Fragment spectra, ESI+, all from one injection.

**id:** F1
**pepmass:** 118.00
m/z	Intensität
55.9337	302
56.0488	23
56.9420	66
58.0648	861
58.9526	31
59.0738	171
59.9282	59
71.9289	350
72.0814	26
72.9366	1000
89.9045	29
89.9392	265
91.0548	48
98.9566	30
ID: Likely inorganic or metal-containing ion. Retention 360 s.

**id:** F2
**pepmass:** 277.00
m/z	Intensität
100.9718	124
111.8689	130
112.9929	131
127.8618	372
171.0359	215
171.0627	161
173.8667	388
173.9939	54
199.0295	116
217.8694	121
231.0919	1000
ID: Likely inorganic or metal-containing ion. This scan alone may not settle the call. Retention 361 s.

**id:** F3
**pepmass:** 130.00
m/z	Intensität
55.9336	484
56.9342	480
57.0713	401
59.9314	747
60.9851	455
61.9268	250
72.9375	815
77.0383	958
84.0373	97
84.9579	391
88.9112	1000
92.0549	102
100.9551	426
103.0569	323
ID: Likely inorganic or metal-containing ion. Retention 361 s.

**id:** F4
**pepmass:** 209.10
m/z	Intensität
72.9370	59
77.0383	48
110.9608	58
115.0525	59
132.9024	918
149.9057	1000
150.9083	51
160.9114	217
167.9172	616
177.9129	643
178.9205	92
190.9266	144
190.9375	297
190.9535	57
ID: Likely inorganic or metal-containing ion. Retention 361 s.

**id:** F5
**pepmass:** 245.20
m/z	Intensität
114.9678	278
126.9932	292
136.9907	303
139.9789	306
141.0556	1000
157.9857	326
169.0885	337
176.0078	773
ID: Likely inorganic or metal-containing ion. This scan alone may not settle the call. Retention 361 s.

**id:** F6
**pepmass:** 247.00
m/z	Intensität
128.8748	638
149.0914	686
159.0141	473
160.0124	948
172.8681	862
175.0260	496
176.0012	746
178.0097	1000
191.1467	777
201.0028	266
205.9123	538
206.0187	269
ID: Likely inorganic or metal-containing ion. This scan alone may not settle the call. Retention 361 s.

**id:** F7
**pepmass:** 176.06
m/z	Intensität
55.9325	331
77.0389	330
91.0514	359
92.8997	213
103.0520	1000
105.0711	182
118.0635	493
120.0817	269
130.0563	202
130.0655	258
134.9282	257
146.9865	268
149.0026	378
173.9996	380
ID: Likely inorganic or metal-containing ion. This scan alone may not settle the call. Retention 361 s.

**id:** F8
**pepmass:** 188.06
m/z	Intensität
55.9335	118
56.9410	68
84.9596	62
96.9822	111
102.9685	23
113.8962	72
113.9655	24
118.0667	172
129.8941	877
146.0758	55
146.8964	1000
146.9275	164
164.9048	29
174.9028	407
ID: Likely inorganic or metal-containing ion. Retention 362 s.

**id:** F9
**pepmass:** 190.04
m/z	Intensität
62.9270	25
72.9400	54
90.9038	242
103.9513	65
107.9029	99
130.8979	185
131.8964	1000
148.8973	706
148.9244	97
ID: Likely inorganic or metal-containing ion. Retention 362 s.

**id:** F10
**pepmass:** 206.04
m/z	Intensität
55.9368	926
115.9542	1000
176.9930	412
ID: Likely siloxane background ion. This scan alone may not settle the call. Retention 362 s.

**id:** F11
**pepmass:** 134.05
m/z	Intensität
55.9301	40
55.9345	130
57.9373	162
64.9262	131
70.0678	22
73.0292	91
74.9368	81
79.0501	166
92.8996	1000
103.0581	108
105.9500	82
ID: Likely inorganic or metal-containing ion. Retention 362 s.

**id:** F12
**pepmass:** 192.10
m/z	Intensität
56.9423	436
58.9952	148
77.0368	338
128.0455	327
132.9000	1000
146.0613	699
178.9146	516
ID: Likely inorganic or metal-containing ion. This scan alone may not settle the call. Retention 362 s.

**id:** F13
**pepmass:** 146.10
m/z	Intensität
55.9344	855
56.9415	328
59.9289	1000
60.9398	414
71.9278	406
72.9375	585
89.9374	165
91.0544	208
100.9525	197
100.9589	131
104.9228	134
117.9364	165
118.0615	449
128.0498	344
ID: Likely inorganic or metal-containing ion. Retention 362 s.

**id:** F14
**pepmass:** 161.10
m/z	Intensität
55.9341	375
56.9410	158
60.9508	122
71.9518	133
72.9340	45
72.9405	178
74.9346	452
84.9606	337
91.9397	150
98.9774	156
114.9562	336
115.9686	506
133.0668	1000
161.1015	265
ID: Likely inorganic or metal-containing ion. This scan alone may not settle the call. The spectrum may be mixed. Retention 362 s.

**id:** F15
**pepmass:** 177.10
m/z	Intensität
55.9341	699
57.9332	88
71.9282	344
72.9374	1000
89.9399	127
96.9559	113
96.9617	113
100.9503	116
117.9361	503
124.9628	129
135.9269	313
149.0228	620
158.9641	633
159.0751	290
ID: Likely inorganic or metal-containing ion. The spectrum may be mixed. Retention 363 s.

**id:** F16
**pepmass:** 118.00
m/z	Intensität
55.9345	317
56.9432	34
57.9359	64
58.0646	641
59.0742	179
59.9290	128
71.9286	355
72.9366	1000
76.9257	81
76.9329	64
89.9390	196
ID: Likely inorganic or metal-containing ion. Retention 363 s.

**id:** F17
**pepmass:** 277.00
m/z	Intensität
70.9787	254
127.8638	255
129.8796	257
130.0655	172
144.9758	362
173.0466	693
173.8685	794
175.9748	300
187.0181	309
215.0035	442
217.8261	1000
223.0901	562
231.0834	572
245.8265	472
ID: Likely inorganic or metal-containing ion. This scan alone may not settle the call. Retention 363 s.

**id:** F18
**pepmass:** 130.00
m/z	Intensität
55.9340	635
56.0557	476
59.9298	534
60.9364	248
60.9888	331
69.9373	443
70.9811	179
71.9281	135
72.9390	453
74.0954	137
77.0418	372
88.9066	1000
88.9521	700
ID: Likely inorganic or metal-containing ion. This scan alone may not settle the call. Retention 363 s.

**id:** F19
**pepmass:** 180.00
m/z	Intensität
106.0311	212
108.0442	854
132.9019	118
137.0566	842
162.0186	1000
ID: Likely inorganic or metal-containing ion. This scan alone may not settle the call. Retention 363 s.

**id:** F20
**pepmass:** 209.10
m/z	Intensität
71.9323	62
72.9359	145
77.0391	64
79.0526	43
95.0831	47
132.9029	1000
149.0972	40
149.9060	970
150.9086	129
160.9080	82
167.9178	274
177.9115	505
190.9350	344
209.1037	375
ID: Likely inorganic or metal-containing ion. Retention 363 s.

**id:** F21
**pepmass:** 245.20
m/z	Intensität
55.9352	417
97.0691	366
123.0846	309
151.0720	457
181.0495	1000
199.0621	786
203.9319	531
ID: Likely inorganic or metal-containing ion. This scan alone may not settle the call. Retention 363 s.

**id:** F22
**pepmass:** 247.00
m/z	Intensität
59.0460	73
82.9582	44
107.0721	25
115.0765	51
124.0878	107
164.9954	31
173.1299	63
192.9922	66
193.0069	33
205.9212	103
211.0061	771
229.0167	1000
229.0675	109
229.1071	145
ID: Likely inorganic or metal-containing ion. This scan alone may not settle the call. Retention 363 s.

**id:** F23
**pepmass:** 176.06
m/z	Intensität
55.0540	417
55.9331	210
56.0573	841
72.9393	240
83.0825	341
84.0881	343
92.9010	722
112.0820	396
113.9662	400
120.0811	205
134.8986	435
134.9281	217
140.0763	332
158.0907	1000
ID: Likely inorganic or metal-containing ion. This scan alone may not settle the call. Retention 364 s.

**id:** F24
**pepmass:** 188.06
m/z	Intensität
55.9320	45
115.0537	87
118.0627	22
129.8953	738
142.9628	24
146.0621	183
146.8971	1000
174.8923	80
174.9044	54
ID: Likely inorganic or metal-containing ion. This scan alone may not settle the call. Retention 364 s.

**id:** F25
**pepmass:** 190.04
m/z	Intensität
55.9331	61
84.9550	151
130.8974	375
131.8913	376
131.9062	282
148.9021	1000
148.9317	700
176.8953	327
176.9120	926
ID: Likely inorganic or metal-containing ion. This scan alone may not settle the call. Retention 364 s.

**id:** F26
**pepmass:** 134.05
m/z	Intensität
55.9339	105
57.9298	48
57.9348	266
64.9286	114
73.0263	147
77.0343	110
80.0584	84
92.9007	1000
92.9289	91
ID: Likely inorganic or metal-containing ion. This scan alone may not settle the call. Retention 364 s.

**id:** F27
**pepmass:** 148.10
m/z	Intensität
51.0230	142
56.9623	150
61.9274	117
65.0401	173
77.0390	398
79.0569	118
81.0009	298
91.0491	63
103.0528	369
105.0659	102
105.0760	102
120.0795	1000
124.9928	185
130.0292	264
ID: Formula: undetermined. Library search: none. The spectrum may be mixed. Retention 364 s.

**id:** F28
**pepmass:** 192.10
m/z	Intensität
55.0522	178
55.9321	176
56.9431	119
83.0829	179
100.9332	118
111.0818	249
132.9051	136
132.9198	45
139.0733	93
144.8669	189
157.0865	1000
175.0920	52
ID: Likely inorganic or metal-containing ion. This scan alone may not settle the call. Retention 364 s.

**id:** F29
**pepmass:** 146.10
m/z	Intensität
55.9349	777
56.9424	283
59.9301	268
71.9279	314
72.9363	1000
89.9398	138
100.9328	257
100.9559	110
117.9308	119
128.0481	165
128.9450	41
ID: Likely inorganic or metal-containing ion. Retention 365 s.

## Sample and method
Species: Mus musculus
Mass spectrometer: ABI Sciex 5600 TripleTOF
Material: serum
Genotype: wild type
Treatment: PCB126
Sample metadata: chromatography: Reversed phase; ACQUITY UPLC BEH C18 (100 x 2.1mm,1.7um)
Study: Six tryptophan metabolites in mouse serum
